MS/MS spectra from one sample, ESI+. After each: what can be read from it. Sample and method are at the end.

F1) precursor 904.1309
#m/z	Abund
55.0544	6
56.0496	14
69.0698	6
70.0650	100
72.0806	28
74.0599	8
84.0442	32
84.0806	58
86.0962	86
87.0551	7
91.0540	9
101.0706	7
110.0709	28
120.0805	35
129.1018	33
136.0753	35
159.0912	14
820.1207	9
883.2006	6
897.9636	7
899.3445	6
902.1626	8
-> Low-mass fragments fit 159.0912 C10H11N2+, 136.0753 C8H10NO+, 129.1018 C6H13N2O+, 120.0805 C8H10N+, 110.0709 C5H8N3+, 101.0706 C4H9N2O+, 91.0540 C7H7+, 87.0551 C3H7N2O+, 86.0962 C5H12N+, 84.0806 C5H10N+, 84.0442 C4H6NO+, 74.0599 C3H8NO+, 72.0806 C4H10N+, 70.0650 C4H8N+, 69.0698 C5H9+, 56.0496 C3H6N+, 55.0544 C4H7+. Commonly read as 136.0753 (tyrosine immonium), 120.0805 (phenylalanine immonium), 110.0709 (histidine immonium), though other structures fit. No confident formula. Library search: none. RT = 5.1 min

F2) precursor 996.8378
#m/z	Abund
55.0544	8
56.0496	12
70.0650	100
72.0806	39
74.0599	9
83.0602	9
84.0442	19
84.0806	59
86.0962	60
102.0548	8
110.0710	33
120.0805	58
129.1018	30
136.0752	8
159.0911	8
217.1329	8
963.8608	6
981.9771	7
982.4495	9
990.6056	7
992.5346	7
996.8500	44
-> Low-mass fragments fit 159.0911 C10H11N2+, 136.0752 C8H10NO+, 129.1018 C6H13N2O+, 120.0805 C8H10N+, 110.0710 C5H8N3+, 102.0548 C4H8NO2+, 86.0962 C5H12N+, 84.0806 C5H10N+, 84.0442 C4H6NO+, 83.0602 C4H7N2+, 74.0599 C3H8NO+, 72.0806 C4H10N+, 70.0650 C4H8N+, 56.0496 C3H6N+, 55.0544 C4H7+. Commonly read as 120.0805 (phenylalanine immonium), 110.0710 (histidine immonium), 86.0962 (leucine or isoleucine immonium), though other structures fit. No confident formula. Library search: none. RT = 5.1 min

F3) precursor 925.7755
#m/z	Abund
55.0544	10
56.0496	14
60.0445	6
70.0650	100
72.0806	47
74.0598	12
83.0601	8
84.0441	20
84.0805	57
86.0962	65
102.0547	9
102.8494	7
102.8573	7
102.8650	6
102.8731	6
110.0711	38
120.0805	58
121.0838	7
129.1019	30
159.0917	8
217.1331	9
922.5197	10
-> Low-mass fragments fit 159.0917 C10H11N2+, 129.1019 C6H13N2O+, 120.0805 C8H10N+, 110.0711 C5H8N3+, 102.0547 C4H8NO2+, 86.0962 C5H12N+, 84.0805 C5H10N+, 84.0441 C4H6NO+, 83.0601 C4H7N2+, 74.0598 C3H8NO+, 72.0806 C4H10N+, 70.0650 C4H8N+, 60.0445 C2H6NO+, 56.0496 C3H6N+, 55.0544 C4H7+. Commonly read as 120.0805 (phenylalanine immonium), 110.0711 (histidine immonium), 86.0962 (leucine or isoleucine immonium), though other structures fit. No confident formula. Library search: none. RT = 5.0 min

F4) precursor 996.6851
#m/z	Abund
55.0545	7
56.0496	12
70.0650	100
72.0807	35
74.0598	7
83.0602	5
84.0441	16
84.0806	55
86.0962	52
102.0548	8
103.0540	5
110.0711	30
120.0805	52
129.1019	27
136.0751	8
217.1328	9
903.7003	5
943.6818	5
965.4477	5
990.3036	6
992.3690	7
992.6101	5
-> Low-mass fragments fit 136.0751 C8H10NO+, 129.1019 C6H13N2O+, 120.0805 C8H10N+, 110.0711 C5H8N3+, 103.0540 C8H7+, 102.0548 C4H8NO2+, 86.0962 C5H12N+, 84.0806 C5H10N+, 84.0441 C4H6NO+, 74.0598 C3H8NO+, 72.0807 C4H10N+, 70.0650 C4H8N+, 56.0496 C3H6N+, 55.0545 C4H7+. Commonly read as 120.0805 (phenylalanine immonium), 110.0711 (histidine immonium), 86.0962 (leucine or isoleucine immonium), though other structures fit. No confident formula. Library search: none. RT = 5.1 min

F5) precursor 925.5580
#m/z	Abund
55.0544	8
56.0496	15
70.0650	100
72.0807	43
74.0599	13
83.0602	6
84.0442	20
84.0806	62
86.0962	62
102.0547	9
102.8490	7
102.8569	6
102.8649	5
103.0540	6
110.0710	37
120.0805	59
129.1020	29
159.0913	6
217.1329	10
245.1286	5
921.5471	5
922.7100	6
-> Low-mass fragments fit 159.0913 C10H11N2+, 129.1020 C6H13N2O+, 120.0805 C8H10N+, 110.0710 C5H8N3+, 103.0540 C8H7+, 102.0547 C4H8NO2+, 86.0962 C5H12N+, 84.0806 C5H10N+, 84.0442 C4H6NO+, 83.0602 C4H7N2+, 74.0599 C3H8NO+, 72.0807 C4H10N+, 70.0650 C4H8N+, 56.0496 C3H6N+, 55.0544 C4H7+. Commonly read as 120.0805 (phenylalanine immonium), 110.0710 (histidine immonium), 86.0962 (leucine or isoleucine immonium), though other structures fit. No confident formula. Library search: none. RT = 5.1 min

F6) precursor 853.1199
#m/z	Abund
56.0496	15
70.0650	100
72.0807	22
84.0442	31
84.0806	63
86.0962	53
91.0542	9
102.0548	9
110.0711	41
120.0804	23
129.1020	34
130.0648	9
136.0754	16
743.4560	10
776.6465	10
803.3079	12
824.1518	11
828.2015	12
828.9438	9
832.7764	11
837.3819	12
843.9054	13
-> Low-mass fragments fit 136.0754 C8H10NO+, 130.0648 C9H8N+, 129.1020 C6H13N2O+, 120.0804 C8H10N+, 110.0711 C5H8N3+, 102.0548 C4H8NO2+, 91.0542 C7H7+, 86.0962 C5H12N+, 84.0806 C5H10N+, 84.0442 C4H6NO+, 72.0807 C4H10N+, 70.0650 C4H8N+, 56.0496 C3H6N+. Commonly read as 136.0754 (tyrosine immonium), 120.0804 (phenylalanine immonium), 110.0711 (histidine immonium), though other structures fit. No confident formula. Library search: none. RT = 5.0 min

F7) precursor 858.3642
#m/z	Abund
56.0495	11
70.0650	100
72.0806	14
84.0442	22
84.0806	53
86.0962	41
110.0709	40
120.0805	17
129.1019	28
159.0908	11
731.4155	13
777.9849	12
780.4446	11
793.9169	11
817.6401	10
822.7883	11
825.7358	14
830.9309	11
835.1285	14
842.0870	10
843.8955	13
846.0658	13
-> Low-mass fragments fit 159.0908 C10H11N2+, 129.1019 C6H13N2O+, 120.0805 C8H10N+, 110.0709 C5H8N3+, 86.0962 C5H12N+, 84.0806 C5H10N+, 84.0442 C4H6NO+, 72.0806 C4H10N+, 70.0650 C4H8N+, 56.0495 C3H6N+. Commonly read as 120.0805 (phenylalanine immonium), 110.0709 (histidine immonium), 86.0962 (leucine or isoleucine immonium), though other structures fit. No confident formula. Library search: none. RT = 5.0 min

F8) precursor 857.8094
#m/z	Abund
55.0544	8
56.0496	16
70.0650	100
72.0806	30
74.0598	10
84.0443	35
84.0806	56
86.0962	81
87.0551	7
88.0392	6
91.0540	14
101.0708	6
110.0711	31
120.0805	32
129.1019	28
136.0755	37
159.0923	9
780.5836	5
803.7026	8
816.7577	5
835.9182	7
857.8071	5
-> Low-mass fragments fit 136.0755 C8H10NO+, 129.1019 C6H13N2O+, 120.0805 C8H10N+, 110.0711 C5H8N3+, 101.0708 C4H9N2O+, 91.0540 C7H7+, 88.0392 C3H6NO2+, 87.0551 C3H7N2O+, 86.0962 C5H12N+, 84.0806 C5H10N+, 84.0443 C4H6NO+, 74.0598 C3H8NO+, 72.0806 C4H10N+, 70.0650 C4H8N+, 56.0496 C3H6N+, 55.0544 C4H7+. Commonly read as 136.0755 (tyrosine immonium), 120.0805 (phenylalanine immonium), 110.0711 (histidine immonium), though other structures fit. No confident formula. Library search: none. RT = 5.1 min

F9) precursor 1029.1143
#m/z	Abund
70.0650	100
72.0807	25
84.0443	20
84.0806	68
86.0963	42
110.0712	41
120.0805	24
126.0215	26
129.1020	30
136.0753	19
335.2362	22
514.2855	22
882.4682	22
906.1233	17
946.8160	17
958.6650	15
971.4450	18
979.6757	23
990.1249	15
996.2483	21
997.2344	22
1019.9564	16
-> Low-mass fragments fit 136.0753 C8H10NO+, 129.1020 C6H13N2O+, 120.0805 C8H10N+, 110.0712 C5H8N3+, 86.0963 C5H12N+, 84.0806 C5H10N+, 84.0443 C4H6NO+, 72.0807 C4H10N+, 70.0650 C4H8N+. Commonly read as 136.0753 (tyrosine immonium), 120.0805 (phenylalanine immonium), 110.0712 (histidine immonium), though other structures fit. No confident formula. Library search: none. RT = 5.0 min

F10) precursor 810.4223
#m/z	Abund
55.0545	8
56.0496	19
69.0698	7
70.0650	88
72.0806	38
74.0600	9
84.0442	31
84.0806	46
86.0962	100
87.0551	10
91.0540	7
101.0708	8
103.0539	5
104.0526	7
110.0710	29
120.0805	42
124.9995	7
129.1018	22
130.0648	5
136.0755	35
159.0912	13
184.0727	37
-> Low-mass fragments fit 159.0912 C10H11N2+, 136.0755 C8H10NO+, 130.0648 C9H8N+, 129.1018 C6H13N2O+, 120.0805 C8H10N+, 110.0710 C5H8N3+, 101.0708 C4H9N2O+, 91.0540 C7H7+, 87.0551 C3H7N2O+, 86.0962 C5H12N+, 84.0806 C5H10N+, 84.0442 C4H6NO+, 74.0600 C3H8NO+, 72.0806 C4H10N+, 70.0650 C4H8N+, 69.0698 C5H9+, 56.0496 C3H6N+, 55.0545 C4H7+. Commonly read as 136.0755 (tyrosine immonium), 120.0805 (phenylalanine immonium), 110.0710 (histidine immonium), though other structures fit. No confident formula. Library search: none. RT = 5.1 min

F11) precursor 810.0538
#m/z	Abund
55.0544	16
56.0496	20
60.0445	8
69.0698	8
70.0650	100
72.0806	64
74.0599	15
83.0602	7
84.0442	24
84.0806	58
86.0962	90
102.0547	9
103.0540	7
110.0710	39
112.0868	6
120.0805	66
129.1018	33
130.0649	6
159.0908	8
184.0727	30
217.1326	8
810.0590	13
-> Low-mass fragments fit 159.0908 C10H11N2+, 130.0649 C9H8N+, 129.1018 C6H13N2O+, 120.0805 C8H10N+, 112.0868 C5H10N3+, 110.0710 C5H8N3+, 103.0540 C8H7+, 102.0547 C4H8NO2+, 86.0962 C5H12N+, 84.0806 C5H10N+, 84.0442 C4H6NO+, 83.0602 C4H7N2+, 74.0599 C3H8NO+, 72.0806 C4H10N+, 70.0650 C4H8N+, 69.0698 C5H9+, 60.0445 C2H6NO+, 56.0496 C3H6N+, 55.0544 C4H7+. Commonly read as 120.0805 (phenylalanine immonium), 110.0710 (histidine immonium), 84.0806 (lysine or pipecolate immonium), though other structures fit. No confident formula. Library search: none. RT = 5.1 min

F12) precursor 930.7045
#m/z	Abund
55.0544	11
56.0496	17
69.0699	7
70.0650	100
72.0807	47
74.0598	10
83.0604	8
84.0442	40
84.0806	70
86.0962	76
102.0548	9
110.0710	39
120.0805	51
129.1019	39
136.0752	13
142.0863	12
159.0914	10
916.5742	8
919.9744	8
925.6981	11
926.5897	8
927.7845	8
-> Low-mass fragments fit 159.0914 C10H11N2+, 142.0863 C7H12NO2+, 136.0752 C8H10NO+, 129.1019 C6H13N2O+, 120.0805 C8H10N+, 110.0710 C5H8N3+, 102.0548 C4H8NO2+, 86.0962 C5H12N+, 84.0806 C5H10N+, 84.0442 C4H6NO+, 83.0604 C4H7N2+, 74.0598 C3H8NO+, 72.0807 C4H10N+, 70.0650 C4H8N+, 69.0699 C5H9+, 56.0496 C3H6N+, 55.0544 C4H7+. Commonly read as 120.0805 (phenylalanine immonium), 110.0710 (histidine immonium), 86.0962 (leucine or isoleucine immonium), though other structures fit. No confident formula. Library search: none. RT = 5.1 min

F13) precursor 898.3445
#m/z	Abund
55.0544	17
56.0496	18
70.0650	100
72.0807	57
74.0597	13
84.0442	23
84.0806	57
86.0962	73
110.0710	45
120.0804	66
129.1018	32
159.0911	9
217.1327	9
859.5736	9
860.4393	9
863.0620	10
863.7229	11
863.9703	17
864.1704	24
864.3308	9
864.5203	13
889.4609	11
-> Low-mass fragments fit 159.0911 C10H11N2+, 129.1018 C6H13N2O+, 120.0804 C8H10N+, 110.0710 C5H8N3+, 86.0962 C5H12N+, 84.0806 C5H10N+, 84.0442 C4H6NO+, 74.0597 C3H8NO+, 72.0807 C4H10N+, 70.0650 C4H8N+, 56.0496 C3H6N+, 55.0544 C4H7+. Commonly read as 120.0804 (phenylalanine immonium), 110.0710 (histidine immonium), 86.0962 (leucine or isoleucine immonium), though other structures fit. No confident formula. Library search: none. RT = 5.1 min

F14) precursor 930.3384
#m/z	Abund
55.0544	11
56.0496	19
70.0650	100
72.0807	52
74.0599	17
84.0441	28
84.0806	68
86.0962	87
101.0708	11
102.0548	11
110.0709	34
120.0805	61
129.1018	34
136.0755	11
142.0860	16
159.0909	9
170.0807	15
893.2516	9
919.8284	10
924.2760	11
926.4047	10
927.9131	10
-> Low-mass fragments fit 170.0807 C8H12NO3+, 159.0909 C10H11N2+, 142.0860 C7H12NO2+, 136.0755 C8H10NO+, 129.1018 C6H13N2O+, 120.0805 C8H10N+, 110.0709 C5H8N3+, 102.0548 C4H8NO2+, 101.0708 C4H9N2O+, 86.0962 C5H12N+, 84.0806 C5H10N+, 84.0441 C4H6NO+, 74.0599 C3H8NO+, 72.0807 C4H10N+, 70.0650 C4H8N+, 56.0496 C3H6N+, 55.0544 C4H7+. Commonly read as 120.0805 (phenylalanine immonium), 110.0709 (histidine immonium), 86.0962 (leucine or isoleucine immonium), though other structures fit. No confident formula. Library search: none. RT = 5.1 min

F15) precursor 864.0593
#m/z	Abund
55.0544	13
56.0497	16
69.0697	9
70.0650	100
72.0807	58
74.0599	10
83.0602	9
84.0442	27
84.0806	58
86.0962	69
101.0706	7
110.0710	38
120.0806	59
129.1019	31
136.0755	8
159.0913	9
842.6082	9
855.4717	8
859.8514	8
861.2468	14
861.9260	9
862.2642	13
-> Low-mass fragments fit 159.0913 C10H11N2+, 136.0755 C8H10NO+, 129.1019 C6H13N2O+, 120.0806 C8H10N+, 110.0710 C5H8N3+, 101.0706 C4H9N2O+, 86.0962 C5H12N+, 84.0806 C5H10N+, 84.0442 C4H6NO+, 83.0602 C4H7N2+, 74.0599 C3H8NO+, 72.0807 C4H10N+, 70.0650 C4H8N+, 69.0697 C5H9+, 56.0497 C3H6N+, 55.0544 C4H7+. Commonly read as 120.0806 (phenylalanine immonium), 110.0710 (histidine immonium), 86.0962 (leucine or isoleucine immonium), though other structures fit. No confident formula. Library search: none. RT = 5.1 min

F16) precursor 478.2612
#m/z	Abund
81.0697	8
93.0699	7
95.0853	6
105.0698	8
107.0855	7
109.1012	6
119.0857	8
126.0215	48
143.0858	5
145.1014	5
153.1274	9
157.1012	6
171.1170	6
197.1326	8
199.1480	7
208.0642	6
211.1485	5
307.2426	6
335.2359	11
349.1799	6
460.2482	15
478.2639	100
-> Low-mass fragments fit 157.1012 C12H13+, 153.1274 C10H17O+, 119.0857 C9H11+, 109.1012 C8H13+, 107.0855 C8H11+, 105.0698 C8H9+, 95.0853 C7H11+, 93.0699 C7H9+, 81.0697 C6H9+. No confident formula. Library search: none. RT = 5.1 min

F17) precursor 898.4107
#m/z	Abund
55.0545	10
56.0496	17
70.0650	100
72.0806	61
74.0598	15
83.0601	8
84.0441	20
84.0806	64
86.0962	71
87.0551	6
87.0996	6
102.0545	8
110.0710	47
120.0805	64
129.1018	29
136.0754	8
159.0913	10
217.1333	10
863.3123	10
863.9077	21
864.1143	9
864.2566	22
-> Low-mass fragments fit 159.0913 C10H11N2+, 136.0754 C8H10NO+, 129.1018 C6H13N2O+, 120.0805 C8H10N+, 110.0710 C5H8N3+, 102.0545 C4H8NO2+, 87.0551 C3H7N2O+, 86.0962 C5H12N+, 84.0806 C5H10N+, 84.0441 C4H6NO+, 83.0601 C4H7N2+, 74.0598 C3H8NO+, 72.0806 C4H10N+, 70.0650 C4H8N+, 56.0496 C3H6N+, 55.0545 C4H7+. Commonly read as 120.0805 (phenylalanine immonium), 110.0710 (histidine immonium), 86.0962 (leucine or isoleucine immonium), though other structures fit. No confident formula. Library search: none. RT = 5.1 min

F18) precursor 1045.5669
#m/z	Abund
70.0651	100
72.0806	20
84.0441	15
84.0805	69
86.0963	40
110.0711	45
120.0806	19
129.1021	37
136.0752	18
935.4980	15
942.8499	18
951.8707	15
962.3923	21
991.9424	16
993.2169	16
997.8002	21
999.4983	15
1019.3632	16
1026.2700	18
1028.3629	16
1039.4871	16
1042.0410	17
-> Best ion formula, uncertain: C52H89N2O15S2+. Another ion of the same compound would help confirm this. RT = 5.0 min.
Fragment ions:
  70.0651: C4H8N+
  72.0806: C4H10N+
  84.0441: C4H6NO+
  84.0805: C5H10N+
  86.0963: C5H12N+
  120.0806: C8H10N+
  129.1021: C6H13N2O+
  136.0752: C8H10NO+
  935.4980: C50H79O12S2+ loss of C2H10N2O3
  999.4983: C50H81NO15S2+•

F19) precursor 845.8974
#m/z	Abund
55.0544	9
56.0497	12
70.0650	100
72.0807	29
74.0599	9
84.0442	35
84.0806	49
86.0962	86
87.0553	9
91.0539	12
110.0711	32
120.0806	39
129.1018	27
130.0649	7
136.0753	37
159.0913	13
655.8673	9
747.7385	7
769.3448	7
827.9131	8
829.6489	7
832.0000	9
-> Low-mass fragments fit 159.0913 C10H11N2+, 136.0753 C8H10NO+, 130.0649 C9H8N+, 129.1018 C6H13N2O+, 120.0806 C8H10N+, 110.0711 C5H8N3+, 91.0539 C7H7+, 87.0553 C3H7N2O+, 86.0962 C5H12N+, 84.0806 C5H10N+, 84.0442 C4H6NO+, 74.0599 C3H8NO+, 72.0807 C4H10N+, 70.0650 C4H8N+, 56.0497 C3H6N+, 55.0544 C4H7+. Commonly read as 136.0753 (tyrosine immonium), 120.0806 (phenylalanine immonium), 110.0711 (histidine immonium), though other structures fit. No confident formula. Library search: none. RT = 5.1 min

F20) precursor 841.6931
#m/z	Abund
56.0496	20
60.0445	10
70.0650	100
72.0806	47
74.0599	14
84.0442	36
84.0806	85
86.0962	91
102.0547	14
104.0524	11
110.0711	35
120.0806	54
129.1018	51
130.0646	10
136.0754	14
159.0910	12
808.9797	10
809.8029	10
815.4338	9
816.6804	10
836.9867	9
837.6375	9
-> Low-mass fragments fit 159.0910 C10H11N2+, 136.0754 C8H10NO+, 130.0646 C9H8N+, 129.1018 C6H13N2O+, 120.0806 C8H10N+, 110.0711 C5H8N3+, 102.0547 C4H8NO2+, 86.0962 C5H12N+, 84.0806 C5H10N+, 84.0442 C4H6NO+, 74.0599 C3H8NO+, 72.0806 C4H10N+, 70.0650 C4H8N+, 60.0445 C2H6NO+, 56.0496 C3H6N+. Commonly read as 120.0806 (phenylalanine immonium), 110.0711 (histidine immonium), 86.0962 (leucine or isoleucine immonium), though other structures fit. No confident formula. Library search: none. RT = 5.1 min

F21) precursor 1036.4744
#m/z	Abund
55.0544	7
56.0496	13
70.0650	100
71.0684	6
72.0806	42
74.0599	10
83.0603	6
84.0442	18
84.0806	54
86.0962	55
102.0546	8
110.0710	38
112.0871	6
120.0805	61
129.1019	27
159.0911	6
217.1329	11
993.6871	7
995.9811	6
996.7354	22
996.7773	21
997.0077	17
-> Tentatively Octreotide, CC(O)C(CO)NC(=O)C1CSSCC(NC(=O)C(N)Cc2ccccc2)C(=O)NC(Cc2ccccc2)C(=O)NC(Cc2c[nH]c3ccccc23)C(=O)NC(CCCCN)C(=O)NC(C(C)O)C(=O)N1 or a related isomer (C49H66N10O10S2, [M+NH4]+). RT = 5.0 min.
Fragment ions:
  55.0544: C4H7+
  56.0496: C3H6N+
  70.0650: C4H8N+
  72.0806: C4H10N+
  74.0599: C3H8NO+
  83.0603: C4H7N2+
  84.0442: C4H6NO+
  84.0806: C5H10N+
  86.0962: C5H12N+
  102.0546: C4H8NO2+
  110.0710: C5H8N3+
  112.0871: C5H10N3+
  120.0805: C8H10N+
  129.1019: C6H13N2O+
  159.0911: C10H11N2+
  217.1329: C13H17N2O+
Chance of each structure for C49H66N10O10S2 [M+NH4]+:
  Octreotide, CC(O)C(CO)NC(=O)C1CSSCC(NC(=O)C(N)Cc2ccccc2)C(=O)NC(Cc2ccccc2)C(=O)NC(Cc2c[nH]c3ccccc23)C(=O)NC(CCCCN)C(=O)NC(C(C)O)C(=O)N1 (58%)
  not listed (42%)

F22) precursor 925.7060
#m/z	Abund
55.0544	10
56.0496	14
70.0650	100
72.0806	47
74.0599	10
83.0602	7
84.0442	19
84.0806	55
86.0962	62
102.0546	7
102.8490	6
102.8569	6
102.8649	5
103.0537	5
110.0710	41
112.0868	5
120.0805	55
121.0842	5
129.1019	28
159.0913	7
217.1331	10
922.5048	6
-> Low-mass fragments fit 159.0913 C10H11N2+, 129.1019 C6H13N2O+, 120.0805 C8H10N+, 110.0710 C5H8N3+, 103.0537 C8H7+, 102.0546 C4H8NO2+, 86.0962 C5H12N+, 84.0806 C5H10N+, 84.0442 C4H6NO+, 83.0602 C4H7N2+, 74.0599 C3H8NO+, 72.0806 C4H10N+, 70.0650 C4H8N+, 56.0496 C3H6N+, 55.0544 C4H7+. Commonly read as 120.0805 (phenylalanine immonium), 110.0710 (histidine immonium), 86.0962 (leucine or isoleucine immonium), though other structures fit. No confident formula. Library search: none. RT = 5.0 min

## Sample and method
Source: Mus musculus
Acquired on: Q Exactive
Study: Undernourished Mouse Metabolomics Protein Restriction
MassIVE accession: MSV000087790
